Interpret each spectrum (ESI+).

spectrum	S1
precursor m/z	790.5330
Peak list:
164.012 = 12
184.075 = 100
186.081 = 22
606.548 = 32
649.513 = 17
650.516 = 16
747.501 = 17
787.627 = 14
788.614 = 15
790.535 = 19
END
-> Mass differences fit C2H8NO4P to 649.513. Best ion formula, uncertain: C45H77NO8P+. This scan alone may not settle the call. Estimated probability 0.72. Retention time: 13.1 min.

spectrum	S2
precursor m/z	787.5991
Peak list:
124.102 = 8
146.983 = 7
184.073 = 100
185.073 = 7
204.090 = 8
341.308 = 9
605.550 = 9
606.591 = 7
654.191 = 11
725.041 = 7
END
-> Best ion formula, uncertain: C43H84N2O8P+. Retention time: 7.2 min.

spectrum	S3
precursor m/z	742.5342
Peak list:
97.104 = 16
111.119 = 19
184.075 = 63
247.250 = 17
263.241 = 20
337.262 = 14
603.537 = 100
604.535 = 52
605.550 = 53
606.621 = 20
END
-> Fragments: 605.550 C39H73O4+, 603.537 C39H71O4+. Best ion formula, uncertain: C41H77NO8P+. Estimated probability 0.74. Retention time: 9.0 min.

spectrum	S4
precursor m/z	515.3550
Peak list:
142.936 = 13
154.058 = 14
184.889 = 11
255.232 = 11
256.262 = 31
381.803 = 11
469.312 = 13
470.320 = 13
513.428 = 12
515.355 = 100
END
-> Mass differences fit C2H6O to 469.312. No confident formula. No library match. Retention time: 11.9 min.

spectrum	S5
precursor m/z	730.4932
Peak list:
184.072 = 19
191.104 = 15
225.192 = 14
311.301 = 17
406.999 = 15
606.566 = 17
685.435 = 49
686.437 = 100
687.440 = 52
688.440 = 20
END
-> Mass differences fit C2H7N to 685.435. No confident formula. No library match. Retention time: 12.9 min.

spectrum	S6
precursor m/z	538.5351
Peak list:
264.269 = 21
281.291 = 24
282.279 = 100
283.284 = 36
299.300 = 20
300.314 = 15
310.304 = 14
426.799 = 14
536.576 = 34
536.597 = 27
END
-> Best ion formula, uncertain: C34H69N2O2+. What was isolated is the M+1 isotope of that ion. Retention time: 10.3 min.

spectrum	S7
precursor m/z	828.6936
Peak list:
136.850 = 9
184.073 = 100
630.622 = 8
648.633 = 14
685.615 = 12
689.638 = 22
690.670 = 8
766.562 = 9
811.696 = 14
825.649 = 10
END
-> Mass differences fit C6H12O6 to 648.633. Best ion formula, uncertain: C47H95N3O6P+. Estimated probability 0.57. Retention time: 8.4 min.

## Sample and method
MS platform: maXis
Run type: blank
Data set: CF Strains ASM Media
